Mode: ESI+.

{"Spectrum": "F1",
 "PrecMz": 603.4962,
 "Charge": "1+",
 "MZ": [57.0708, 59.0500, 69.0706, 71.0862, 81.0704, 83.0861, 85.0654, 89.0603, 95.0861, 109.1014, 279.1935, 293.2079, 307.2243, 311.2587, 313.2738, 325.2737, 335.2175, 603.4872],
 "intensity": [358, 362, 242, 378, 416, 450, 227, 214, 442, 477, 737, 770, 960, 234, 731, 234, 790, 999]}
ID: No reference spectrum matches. Formula: undetermined. Small ions: 109.1014 C8H13+, 95.0861 C7H11+, 89.0603 C4H9O2+, 85.0654 C5H9O+, 83.0861 C6H11+, 81.0704 C6H9+. It comes off at 1461 s.

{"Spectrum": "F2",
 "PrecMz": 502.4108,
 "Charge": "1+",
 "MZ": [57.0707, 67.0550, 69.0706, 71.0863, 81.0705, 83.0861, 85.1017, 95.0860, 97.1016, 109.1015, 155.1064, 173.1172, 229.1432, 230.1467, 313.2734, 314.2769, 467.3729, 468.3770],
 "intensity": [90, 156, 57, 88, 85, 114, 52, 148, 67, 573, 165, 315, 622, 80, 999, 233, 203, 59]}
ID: Main product ions: 313.2734 C19H37O3+, 229.1432 C12H21O4+. Tentative composition C28H56NO6+. It comes off at 1462 s.

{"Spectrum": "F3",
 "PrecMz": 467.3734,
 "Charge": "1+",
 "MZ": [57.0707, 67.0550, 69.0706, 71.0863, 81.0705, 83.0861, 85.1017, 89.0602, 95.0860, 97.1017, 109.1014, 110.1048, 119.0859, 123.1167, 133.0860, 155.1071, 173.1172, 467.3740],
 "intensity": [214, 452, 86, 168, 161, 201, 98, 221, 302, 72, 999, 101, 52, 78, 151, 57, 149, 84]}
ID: Peaks explained: 109.1014 C8H13+, 95.0860 C7H11+, 67.0550 C5H7+, 57.0707 C4H9+. Tentative composition C28H51O5+. Confidence 0.75. It comes off at 1463 s.

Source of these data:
Organism or sample type: Streptomyces nojiriensis
Mass spectrometer: Q Exactive HF
Study design: Test upload of LC-MS data from Streptomyces nojiriensis, strain JCM3382, with three runs that appear to be replicates.
Strain: JCM3382
Data set: Test upload 20210730 test Data set
MassIVE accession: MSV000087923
